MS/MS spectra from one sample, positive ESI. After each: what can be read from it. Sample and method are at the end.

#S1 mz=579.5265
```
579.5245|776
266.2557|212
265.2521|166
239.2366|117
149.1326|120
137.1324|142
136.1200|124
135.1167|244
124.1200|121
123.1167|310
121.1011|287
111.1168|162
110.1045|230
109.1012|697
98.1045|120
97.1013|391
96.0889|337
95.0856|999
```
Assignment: Best ion formula, uncertain: C37H69O4+. RT 2791 s.

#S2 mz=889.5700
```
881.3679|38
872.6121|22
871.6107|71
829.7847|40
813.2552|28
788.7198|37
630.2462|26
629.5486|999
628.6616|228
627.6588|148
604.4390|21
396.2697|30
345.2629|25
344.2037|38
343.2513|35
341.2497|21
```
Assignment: Tentatively the lipid PI 38:4 (C47H83O13P, [M+H]+). The selected precursor is its M+2 isotope peak. RT 2796 s.

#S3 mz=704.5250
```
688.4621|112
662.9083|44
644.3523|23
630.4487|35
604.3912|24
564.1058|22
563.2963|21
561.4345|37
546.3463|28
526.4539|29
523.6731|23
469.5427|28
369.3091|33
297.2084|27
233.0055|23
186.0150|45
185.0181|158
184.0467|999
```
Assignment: Best ion formula, uncertain: C38H75NO8P+. This scan alone may not settle the call. RT 2821 s.

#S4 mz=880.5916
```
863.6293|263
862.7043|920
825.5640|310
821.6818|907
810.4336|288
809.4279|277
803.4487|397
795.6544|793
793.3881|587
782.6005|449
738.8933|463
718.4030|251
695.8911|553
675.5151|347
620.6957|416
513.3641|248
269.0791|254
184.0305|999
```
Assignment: Best ion formula, uncertain: C45H87NO13P+. Some main peaks are unassigned, so the spectrum may be mixed. RT 2786 s.

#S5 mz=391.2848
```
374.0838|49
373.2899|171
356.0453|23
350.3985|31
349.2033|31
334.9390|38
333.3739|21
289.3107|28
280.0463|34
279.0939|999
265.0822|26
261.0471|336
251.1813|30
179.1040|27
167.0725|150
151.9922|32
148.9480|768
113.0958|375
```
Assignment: Best ion formula, uncertain: C24H39O4+. Some main peaks are unassigned, so the spectrum may be mixed. RT 2840 s.

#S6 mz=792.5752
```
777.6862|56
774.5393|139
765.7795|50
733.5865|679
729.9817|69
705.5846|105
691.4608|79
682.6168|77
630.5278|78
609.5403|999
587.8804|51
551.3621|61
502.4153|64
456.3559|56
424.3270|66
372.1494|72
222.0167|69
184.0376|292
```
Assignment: Best ion formula, uncertain: C42H83NO10P+. RT 2837 s.
Peak assignments: m/z 184.0376 C4H11NO5P+; m/z 222.0167 C6H9NO6P+; m/z 424.3270 C21H46NO7+; m/z 630.5278 C36H72NO7+; m/z 774.5393 C42H79O10P+•

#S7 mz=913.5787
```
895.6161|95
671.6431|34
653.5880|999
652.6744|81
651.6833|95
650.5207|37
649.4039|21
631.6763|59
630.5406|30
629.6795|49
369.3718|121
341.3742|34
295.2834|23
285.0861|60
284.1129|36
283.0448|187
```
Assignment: Tentatively the lipid PI 40:5 (C49H85O13P, [M+H]+). This scan alone may not settle the call. RT 2834 s.
Peak assignments: m/z 283.0448 C12H11O8+; m/z 369.3718 C24H49O2+; m/z 653.5880 C44H77O3+

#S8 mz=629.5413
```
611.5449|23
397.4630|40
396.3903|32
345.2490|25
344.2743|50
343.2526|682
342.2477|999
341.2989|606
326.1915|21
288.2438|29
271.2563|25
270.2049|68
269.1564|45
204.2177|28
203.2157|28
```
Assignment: Best ion formula, uncertain: C41H71O4+. The selected precursor is its M+2 isotope peak. RT 2794 s.

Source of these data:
Species: Homo sapiens
Acquired on: LTQ Orbitrap Velos
This injection: strain: Calu-3; time: 0 h; treatment: mock infection; material: cultured lung cells, lipid extract; extract: MPLEx chloroform/methanol, organic phase (lipids); method: lipidomics LC-MS/MS, positive mode, C18 column, LTQ Orbitrap Velos
Title: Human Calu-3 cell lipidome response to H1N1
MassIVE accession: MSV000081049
